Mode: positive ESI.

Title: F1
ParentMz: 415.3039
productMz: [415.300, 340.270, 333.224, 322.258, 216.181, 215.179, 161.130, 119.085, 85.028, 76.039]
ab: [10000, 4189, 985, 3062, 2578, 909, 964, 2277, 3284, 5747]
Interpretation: Losses from the precursor: C2H5NO2 to 340.270. Low-mass fragments fit 85.028 C4H5O2+, 76.039 C2H6NO2+.

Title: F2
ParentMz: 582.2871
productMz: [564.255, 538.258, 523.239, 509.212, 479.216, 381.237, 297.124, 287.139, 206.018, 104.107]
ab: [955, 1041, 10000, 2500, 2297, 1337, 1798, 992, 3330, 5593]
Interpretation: Low-mass fragments fit 104.107 C5H14NO+. Often a marker: 104.107 (choline); isomers are possible.

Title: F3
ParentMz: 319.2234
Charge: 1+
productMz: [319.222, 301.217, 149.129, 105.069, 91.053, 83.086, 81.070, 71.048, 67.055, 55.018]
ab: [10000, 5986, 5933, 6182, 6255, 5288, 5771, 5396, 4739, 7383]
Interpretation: Low-mass fragments fit 83.086 C6H11+, 81.070 C6H9+, 67.055 C5H7+, 55.018 C3H3O+. Candidate ion formulas, none certain: C18H32NaO3+ (86% of fragment height).

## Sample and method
Source: Homo sapiens
MS platform: 6545 Q-TOF LC/MS
Study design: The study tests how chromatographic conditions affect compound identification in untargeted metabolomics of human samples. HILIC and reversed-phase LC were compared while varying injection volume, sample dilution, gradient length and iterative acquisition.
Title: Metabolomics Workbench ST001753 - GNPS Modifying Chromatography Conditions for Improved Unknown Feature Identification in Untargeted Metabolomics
Keywords: GNPS
